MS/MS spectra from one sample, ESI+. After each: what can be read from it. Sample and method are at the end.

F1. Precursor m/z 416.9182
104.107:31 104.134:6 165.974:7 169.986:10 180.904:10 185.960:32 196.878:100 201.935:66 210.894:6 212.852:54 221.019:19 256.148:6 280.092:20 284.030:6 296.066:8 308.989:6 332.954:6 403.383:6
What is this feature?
Likely inorganic or metal-containing ion. (p = 0.80). Elutes at 0.3 min.

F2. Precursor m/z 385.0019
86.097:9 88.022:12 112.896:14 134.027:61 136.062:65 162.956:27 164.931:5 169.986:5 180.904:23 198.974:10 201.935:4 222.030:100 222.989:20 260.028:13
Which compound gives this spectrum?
Fragments with one fitting formula: 136.062 C5H6N5+, 86.097 C5H12N+. Possible markers: 136.062 (protonated adenine). Elutes at 0.3 min.

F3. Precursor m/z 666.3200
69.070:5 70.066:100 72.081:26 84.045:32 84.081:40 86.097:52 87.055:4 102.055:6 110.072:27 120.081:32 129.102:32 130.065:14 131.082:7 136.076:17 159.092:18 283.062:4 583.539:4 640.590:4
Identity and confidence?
Fragments with one fitting formula: 120.081 C8H10N+, 86.097 C5H12N+, 84.081 C5H10N+, 84.045 C4H6NO+, 70.066 C4H8N+. Possible markers: 120.081 (phenylalanine immonium), 86.097 (leucine or isoleucine immonium), 84.081 (lysine or pipecolate immonium). Formula candidates: C27H48N5O14+ 0.15. Elutes at 4.5 min.

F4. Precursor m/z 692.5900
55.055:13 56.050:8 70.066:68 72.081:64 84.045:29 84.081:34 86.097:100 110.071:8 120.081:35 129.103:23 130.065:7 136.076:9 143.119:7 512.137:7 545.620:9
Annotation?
Fragments with one fitting formula: 120.081 C8H10N+, 86.097 C5H12N+, 84.081 C5H10N+, 72.081 C4H10N+, 70.066 C4H8N+. Possible markers: 120.081 (phenylalanine immonium), 86.097 (leucine or isoleucine immonium), 84.081 (lysine or pipecolate immonium). Elutes at 4.7 min.

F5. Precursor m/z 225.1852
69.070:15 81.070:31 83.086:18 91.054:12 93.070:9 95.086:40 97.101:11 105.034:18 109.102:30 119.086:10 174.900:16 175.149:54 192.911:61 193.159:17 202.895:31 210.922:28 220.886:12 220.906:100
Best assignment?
Mass differences fit CH4O to 193.159. Best ion formula, uncertain: C14H25O2+. Another ion of the same compound would help confirm this. Elutes at 6.5 min.

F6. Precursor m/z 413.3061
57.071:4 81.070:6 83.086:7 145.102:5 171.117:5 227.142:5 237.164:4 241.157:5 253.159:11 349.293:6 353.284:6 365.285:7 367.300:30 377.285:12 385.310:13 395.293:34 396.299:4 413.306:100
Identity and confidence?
Mass differences fit 2 H2O to 377.285, CH2O2 to 367.300, C2H4O2 to 353.284. Ion formula C27H41O3+; adduct and structure open. (p = 0.98). Elutes at 6.9 min.

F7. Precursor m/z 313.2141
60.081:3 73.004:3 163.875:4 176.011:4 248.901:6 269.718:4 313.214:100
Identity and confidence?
Ion formula C19H30NaO2+; adduct and structure open. Another ion of the same compound would help confirm this. Elutes at 6.9 min.

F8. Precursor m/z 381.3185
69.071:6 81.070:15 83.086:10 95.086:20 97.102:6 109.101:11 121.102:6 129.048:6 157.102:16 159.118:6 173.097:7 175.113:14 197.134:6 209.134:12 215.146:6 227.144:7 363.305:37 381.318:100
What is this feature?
Fragments with one fitting formula: 159.118 C12H15+, 109.101 C8H13+, 95.086 C7H11+, 83.086 C6H11+, 81.070 C6H9+. Elutes at 7.6 min.

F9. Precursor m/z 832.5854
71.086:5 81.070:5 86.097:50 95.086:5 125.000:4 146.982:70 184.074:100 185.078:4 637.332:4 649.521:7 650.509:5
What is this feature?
Best ion formula, uncertain: C46H84NNaO8P+. Likely class: Glycerophospholipids. (p = 0.81). Elutes at 7.7 min.

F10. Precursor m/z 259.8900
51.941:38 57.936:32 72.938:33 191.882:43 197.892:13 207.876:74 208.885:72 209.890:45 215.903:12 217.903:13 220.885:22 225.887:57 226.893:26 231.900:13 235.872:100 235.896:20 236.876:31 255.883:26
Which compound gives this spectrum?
Likely inorganic or metal-containing ion. (p = 0.80). Elutes at 11.9 min.

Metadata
Organism: Mus musculus
Instrument: Q Exactive
Preparation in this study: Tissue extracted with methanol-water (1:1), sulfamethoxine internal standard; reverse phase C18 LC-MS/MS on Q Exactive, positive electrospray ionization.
Sex: female
Extract: methanol-water (1:1)
Material: bladder
Method: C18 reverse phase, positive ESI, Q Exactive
Title: ABX 3D Mouse Plates 17-21
Accession: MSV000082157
